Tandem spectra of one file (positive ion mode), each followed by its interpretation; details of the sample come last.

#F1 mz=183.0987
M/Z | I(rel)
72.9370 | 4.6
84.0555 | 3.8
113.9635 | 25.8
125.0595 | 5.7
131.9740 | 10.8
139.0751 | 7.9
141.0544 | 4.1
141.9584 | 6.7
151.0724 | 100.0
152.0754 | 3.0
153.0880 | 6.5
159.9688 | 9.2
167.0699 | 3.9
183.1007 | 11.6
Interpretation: Tentative composition C6H11N6O+. May be an in-source fragment. Observed at 0.5 min.

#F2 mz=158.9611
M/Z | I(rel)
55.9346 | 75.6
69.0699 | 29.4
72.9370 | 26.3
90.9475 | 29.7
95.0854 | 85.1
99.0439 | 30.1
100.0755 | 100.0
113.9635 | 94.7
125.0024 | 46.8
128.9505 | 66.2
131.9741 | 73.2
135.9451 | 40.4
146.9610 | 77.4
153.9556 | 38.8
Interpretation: Reads as iron adduct ion (FeC3H5NO3+). Observed at 0.5 min.

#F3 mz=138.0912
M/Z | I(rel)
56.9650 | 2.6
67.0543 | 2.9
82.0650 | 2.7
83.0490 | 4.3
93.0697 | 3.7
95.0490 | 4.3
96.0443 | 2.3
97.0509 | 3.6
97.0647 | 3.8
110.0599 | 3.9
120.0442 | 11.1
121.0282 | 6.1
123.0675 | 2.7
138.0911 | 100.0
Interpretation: Ion formula C8H12NO+; adduct and structure open. Observed at 0.5 min.
Assigned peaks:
m/z 67.0543 C5H7+
m/z 82.0650 C5H8N+
m/z 83.0490 C5H7O+
m/z 93.0697 C7H9+
m/z 95.0490 C6H7O+
m/z 96.0443 C5H6NO+
m/z 97.0647 C6H9O+
m/z 110.0599 C6H8NO+
m/z 123.0675 C7H9NO+•
m/z 138.0911 C8H12NO+ (precursor)

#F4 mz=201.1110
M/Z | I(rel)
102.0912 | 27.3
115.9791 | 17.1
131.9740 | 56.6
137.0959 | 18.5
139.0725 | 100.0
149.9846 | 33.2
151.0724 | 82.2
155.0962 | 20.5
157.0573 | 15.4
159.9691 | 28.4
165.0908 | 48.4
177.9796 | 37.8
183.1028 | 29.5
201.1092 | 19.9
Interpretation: Ion C10H17O4+, likely [M+H]+ of C10H16O4; structure open. Some main peaks are unassigned, so the spectrum may be mixed. Observed at 0.5 min.

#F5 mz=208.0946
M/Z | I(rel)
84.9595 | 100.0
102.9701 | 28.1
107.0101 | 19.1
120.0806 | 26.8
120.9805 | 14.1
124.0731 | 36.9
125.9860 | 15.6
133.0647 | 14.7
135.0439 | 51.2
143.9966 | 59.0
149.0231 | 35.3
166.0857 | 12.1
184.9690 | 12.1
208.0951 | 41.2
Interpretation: Tentative composition C9H15NNaO3+. This spectrum alone may not be enough to confirm it. Some main peaks are unassigned, so the spectrum may be mixed. Observed at 0.5 min.

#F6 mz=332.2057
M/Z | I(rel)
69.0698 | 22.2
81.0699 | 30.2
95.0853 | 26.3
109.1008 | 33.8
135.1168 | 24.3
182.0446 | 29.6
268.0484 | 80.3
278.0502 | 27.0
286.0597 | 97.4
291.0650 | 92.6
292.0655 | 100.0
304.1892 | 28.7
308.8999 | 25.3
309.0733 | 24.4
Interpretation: Tentative composition C16H30NO6+. This scan alone may not settle the call. Some main peaks are unassigned, so the spectrum may be mixed. Observed at 0.5 min.

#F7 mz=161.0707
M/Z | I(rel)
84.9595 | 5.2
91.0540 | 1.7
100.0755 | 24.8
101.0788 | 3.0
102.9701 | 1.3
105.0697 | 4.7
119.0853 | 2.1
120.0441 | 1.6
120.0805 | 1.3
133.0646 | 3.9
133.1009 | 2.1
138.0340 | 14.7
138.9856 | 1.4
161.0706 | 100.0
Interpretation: Ion C9H9N2O+, likely [M+H]+ of C9H8N2O; structure open. Observed at 0.5 min.

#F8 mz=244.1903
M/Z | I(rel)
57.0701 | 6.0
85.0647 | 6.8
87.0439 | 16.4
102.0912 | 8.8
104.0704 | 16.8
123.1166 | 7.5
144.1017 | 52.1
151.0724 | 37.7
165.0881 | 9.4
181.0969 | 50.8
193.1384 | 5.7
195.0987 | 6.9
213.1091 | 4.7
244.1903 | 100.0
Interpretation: Ion C13H26NO3+, likely [M+H]+ of C13H25NO3; structure open. Observed at 0.5 min.
Assigned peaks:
m/z 57.0701 C4H9+
m/z 85.0647 C5H9O+
m/z 87.0439 C4H7O2+
m/z 102.0912 C5H12NO+
m/z 104.0704 C4H10NO2+
m/z 123.1166 C9H15+
m/z 144.1017 C7H14NO2+
m/z 244.1903 C13H26NO3+ (precursor)
Ranked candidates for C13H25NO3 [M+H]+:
CC(=O)OCCN1C(C)(C)CC(O)CC1(C)C (in silico), p=9%
CC1(C)CC(O)CC(C)(C)N1CCCC(=O)O, p=3%
not listed, p=88%

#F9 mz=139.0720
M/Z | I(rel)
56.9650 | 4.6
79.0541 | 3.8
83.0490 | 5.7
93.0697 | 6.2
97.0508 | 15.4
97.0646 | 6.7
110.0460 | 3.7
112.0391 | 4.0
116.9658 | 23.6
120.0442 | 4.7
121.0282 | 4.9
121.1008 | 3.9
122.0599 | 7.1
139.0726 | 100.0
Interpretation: Ion formula C4H7N6+; adduct and structure open. This scan alone may not settle the call. Observed at 0.6 min.

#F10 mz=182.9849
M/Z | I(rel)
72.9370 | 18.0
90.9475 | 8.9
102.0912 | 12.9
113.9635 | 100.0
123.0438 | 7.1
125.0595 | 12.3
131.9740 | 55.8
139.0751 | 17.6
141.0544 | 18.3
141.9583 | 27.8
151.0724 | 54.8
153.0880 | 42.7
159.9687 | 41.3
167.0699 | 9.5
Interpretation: Reads as iron adduct ion (FeC5H7N2O2+). Observed at 0.6 min.

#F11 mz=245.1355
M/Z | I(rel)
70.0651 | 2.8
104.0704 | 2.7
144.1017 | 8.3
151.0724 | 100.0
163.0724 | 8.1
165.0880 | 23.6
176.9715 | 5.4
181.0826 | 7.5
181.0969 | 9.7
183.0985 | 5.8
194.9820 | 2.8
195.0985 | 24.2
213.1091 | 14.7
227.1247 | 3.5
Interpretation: Tentative composition C8H17N6O3+. This scan alone may not settle the call. Observed at 0.6 min.
Assigned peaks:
m/z 163.0724 C6H7N6+
m/z 165.0880 C6H9N6+
m/z 181.0826 C6H9N6O+
m/z 183.0985 C6H11N6O+
m/z 195.0985 C7H11N6O+
m/z 213.1091 C7H13N6O2+
Ranked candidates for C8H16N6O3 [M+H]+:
COCNc1nc(NCO)nc(NCOC)n1, p=25%
COCN(COC)c1nc(N)nc(NCO)n1, p=11%
not listed, p=64%

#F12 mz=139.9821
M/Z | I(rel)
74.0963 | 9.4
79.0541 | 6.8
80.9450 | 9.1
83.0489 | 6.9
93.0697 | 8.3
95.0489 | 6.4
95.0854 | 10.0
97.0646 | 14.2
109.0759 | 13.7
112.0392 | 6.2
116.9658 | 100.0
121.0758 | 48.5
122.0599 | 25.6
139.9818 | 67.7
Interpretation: Formula: undetermined. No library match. Observed at 0.6 min.

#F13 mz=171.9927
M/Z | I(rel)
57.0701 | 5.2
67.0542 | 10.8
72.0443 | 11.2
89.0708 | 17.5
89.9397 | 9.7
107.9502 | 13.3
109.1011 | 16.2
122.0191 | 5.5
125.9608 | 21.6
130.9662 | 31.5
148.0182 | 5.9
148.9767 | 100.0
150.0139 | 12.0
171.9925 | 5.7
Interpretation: Likely inorganic or metal-containing ion. Observed at 0.6 min.

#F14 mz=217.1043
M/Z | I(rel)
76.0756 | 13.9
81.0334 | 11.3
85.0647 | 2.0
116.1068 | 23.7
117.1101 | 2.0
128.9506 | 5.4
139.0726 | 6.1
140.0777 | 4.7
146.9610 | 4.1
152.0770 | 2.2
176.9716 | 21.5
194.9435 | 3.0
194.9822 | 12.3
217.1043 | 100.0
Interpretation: Likely inorganic or metal-containing ion. This scan alone may not settle the call. Observed at 0.6 min.

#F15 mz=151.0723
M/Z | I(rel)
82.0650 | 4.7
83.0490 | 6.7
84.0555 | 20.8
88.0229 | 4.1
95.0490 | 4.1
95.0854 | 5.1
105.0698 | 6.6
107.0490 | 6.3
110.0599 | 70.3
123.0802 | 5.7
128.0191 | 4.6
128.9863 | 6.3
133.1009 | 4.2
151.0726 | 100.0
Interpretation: Fragments with one fitting formula: 110.0599 C6H8NO+, 107.0490 C7H7O+, 95.0854 C7H11+, 95.0490 C6H7O+, 84.0555 C3H6N3+, 83.0490 C5H7O+, 82.0650 C5H8N+. Formula: undetermined. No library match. Observed at 0.6 min.

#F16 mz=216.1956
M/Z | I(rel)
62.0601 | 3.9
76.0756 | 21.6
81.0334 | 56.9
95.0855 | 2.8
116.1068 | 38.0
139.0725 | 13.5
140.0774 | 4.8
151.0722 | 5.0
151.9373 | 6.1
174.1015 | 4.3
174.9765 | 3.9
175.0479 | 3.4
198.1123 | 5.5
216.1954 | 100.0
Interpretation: Ion C12H26NO2+, likely [M+H]+ of C12H25NO2; structure open. Observed at 0.6 min.
Assigned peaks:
m/z 62.0601 C2H8NO+
m/z 76.0756 C3H10NO+
m/z 81.0334 C5H5O+
m/z 95.0855 C7H11+
m/z 116.1068 C6H14NO+
m/z 216.1954 C12H26NO2+ (precursor)

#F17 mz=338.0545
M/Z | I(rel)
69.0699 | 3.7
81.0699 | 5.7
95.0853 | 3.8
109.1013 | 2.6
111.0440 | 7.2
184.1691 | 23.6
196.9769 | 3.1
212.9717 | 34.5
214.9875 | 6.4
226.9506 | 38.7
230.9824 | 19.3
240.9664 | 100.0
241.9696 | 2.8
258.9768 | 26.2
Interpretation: Likely inorganic or metal-containing ion. Observed at 0.6 min.

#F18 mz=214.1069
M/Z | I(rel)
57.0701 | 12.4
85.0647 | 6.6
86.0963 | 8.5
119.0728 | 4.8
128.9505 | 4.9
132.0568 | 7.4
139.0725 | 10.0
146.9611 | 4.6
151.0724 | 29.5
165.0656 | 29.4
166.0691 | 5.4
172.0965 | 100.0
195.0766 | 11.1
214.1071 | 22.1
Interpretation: Ion C10H16NO4+, likely [M+H]+ of C10H15NO4; structure open. Observed at 0.6 min.
Assigned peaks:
m/z 57.0701 C4H9+
m/z 85.0647 C5H9O+
m/z 86.0963 C5H12N+
m/z 172.0965 C8H14NO3+
m/z 214.1071 C10H16NO4+ (precursor)

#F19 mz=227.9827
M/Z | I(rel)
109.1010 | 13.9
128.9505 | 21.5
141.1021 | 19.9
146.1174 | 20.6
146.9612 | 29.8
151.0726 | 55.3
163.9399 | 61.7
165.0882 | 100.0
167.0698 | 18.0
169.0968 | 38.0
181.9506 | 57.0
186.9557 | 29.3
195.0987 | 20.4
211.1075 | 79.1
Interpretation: Reads as iron adduct ion (FeC6H8N2O4+). Observed at 0.7 min.

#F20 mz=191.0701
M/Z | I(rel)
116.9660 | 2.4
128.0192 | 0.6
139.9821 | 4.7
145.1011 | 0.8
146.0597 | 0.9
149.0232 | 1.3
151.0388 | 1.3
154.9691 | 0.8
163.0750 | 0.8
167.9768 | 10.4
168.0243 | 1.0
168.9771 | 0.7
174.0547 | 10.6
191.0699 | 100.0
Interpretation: Tentative composition C11H11O3+. This scan alone may not settle the call. Observed at 0.7 min.

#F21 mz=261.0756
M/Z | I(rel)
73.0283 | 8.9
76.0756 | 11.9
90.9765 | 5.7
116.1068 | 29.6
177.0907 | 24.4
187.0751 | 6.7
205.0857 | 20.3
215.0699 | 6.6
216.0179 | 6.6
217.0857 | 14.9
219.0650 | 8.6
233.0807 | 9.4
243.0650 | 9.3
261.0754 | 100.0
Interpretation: Ion formula C14H13O5+; adduct and structure open. Observed at 0.7 min.
Assigned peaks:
m/z 73.0283 C3H5O2+
m/z 177.0907 C11H13O2+
m/z 187.0751 C12H11O2+
m/z 205.0857 C12H13O3+
m/z 215.0699 C13H11O3+
m/z 217.0857 C13H13O3+
m/z 219.0650 C12H11O4+
m/z 233.0807 C13H13O4+
m/z 243.0650 C14H11O4+
m/z 261.0754 C14H13O5+ (precursor)

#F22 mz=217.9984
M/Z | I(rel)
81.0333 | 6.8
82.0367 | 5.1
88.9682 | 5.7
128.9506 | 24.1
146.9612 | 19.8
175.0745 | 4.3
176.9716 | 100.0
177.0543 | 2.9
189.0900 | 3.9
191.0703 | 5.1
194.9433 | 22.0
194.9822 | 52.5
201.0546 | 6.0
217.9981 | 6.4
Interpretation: Likely inorganic or metal-containing ion. Observed at 0.7 min.

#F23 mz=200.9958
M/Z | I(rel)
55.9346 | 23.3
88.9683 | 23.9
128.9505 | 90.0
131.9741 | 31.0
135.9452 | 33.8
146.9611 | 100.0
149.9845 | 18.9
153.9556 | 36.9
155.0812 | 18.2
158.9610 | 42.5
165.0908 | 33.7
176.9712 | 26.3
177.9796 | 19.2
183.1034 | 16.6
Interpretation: Likely inorganic or metal-containing ion. Observed at 0.7 min.

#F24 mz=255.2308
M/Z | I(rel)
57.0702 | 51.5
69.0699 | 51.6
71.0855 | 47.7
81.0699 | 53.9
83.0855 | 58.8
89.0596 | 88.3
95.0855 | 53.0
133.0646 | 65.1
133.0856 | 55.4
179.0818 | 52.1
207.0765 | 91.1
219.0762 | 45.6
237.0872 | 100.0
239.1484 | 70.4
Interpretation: Fragments with one fitting formula: 95.0855 C7H11+, 89.0596 C4H9O2+, 83.0855 C6H11+, 81.0699 C6H9+, 71.0855 C5H11+, 69.0699 C5H9+, 57.0702 C4H9+. Commonly read as 89.0596 (polyethylene glycol unit), though other structures fit. Formula: undetermined. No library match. Observed at 0.7 min.

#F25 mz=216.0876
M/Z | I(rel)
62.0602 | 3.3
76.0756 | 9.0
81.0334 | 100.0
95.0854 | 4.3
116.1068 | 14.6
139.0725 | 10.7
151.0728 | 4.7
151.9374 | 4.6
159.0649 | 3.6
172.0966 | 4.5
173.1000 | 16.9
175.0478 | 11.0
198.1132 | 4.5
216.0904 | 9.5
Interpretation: [M+H]+ of C10H9N5O; a weak lead is kinetin, c1coc(CNc2[nH]cnc3ncnc2-3)c1 or something close to it. Observed at 0.8 min.
Assigned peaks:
m/z 81.0334 C5H5O+
m/z 175.0478 C7H5N5O+•
Ranked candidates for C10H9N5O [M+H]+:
kinetin, c1coc(CNc2[nH]cnc3ncnc2-3)c1, p=27%
3-(furan-2-ylmethyl)-7H-purin-6-imine, N=c1ncn(Cc2ccco2)c2nc[nH]c12, p=4%
not listed, p=69%

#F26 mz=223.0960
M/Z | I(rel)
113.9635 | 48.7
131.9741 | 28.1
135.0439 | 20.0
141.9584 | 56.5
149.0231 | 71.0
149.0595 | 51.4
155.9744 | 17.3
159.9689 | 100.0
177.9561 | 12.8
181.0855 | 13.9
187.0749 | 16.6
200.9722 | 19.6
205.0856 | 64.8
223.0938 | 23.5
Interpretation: Ion C12H15O4+, likely [M+H]+ of C12H14O4; structure open. Observed at 0.8 min.

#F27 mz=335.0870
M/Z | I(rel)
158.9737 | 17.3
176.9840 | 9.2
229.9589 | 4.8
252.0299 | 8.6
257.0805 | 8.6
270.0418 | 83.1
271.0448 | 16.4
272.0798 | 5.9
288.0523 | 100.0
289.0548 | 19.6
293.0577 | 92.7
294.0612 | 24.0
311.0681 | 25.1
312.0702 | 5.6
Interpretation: Reads as calcium adduct ion (CaC11H21NO8+). Observed at 0.8 min.

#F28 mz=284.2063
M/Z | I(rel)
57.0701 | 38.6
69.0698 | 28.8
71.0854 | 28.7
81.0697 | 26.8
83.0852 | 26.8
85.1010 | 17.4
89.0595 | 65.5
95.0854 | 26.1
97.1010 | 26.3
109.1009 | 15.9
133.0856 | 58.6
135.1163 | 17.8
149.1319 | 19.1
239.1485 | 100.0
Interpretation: Ion C12H30NO6+, likely [M+NH4]+ of C12H26O6; structure open. Observed at 0.8 min.
Assigned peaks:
m/z 57.0701 C4H9+
m/z 69.0698 C5H9+
m/z 71.0854 C5H11+
m/z 81.0697 C6H9+
m/z 83.0852 C6H11+
m/z 85.1010 C6H13+
m/z 89.0595 C4H9O2+
m/z 95.0854 C7H11+
m/z 97.1010 C7H13+
m/z 109.1009 C8H13+
m/z 133.0856 C6H13O3+
m/z 135.1163 C10H15+
m/z 149.1319 C11H17+
m/z 239.1485 C10H23O6+
Ranked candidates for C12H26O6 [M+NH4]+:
3,6,9,12,15-Pentaoxaheptadecan-1-ol, CCOCCOCCOCCOCCOCCO, p=11%
not listed, p=89%

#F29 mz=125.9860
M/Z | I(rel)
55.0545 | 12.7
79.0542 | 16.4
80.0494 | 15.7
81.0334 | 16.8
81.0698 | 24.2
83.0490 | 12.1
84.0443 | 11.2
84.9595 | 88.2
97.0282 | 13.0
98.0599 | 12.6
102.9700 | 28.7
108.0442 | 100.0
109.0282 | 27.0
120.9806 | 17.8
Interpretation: Formula: undetermined. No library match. Observed at 0.8 min.

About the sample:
MS platform: Q Exactive
Study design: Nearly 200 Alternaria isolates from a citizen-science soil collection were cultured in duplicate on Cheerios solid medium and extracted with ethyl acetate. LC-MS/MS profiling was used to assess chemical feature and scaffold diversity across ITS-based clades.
Extract: ethyl acetate
Time: 3 weeks
Material: fungal culture extract
Run type: medium control
Method: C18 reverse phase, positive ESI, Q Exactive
Dataset: Chemical and Genetic Fungal Diversity
Tags: LCMS, ALTERNARIA
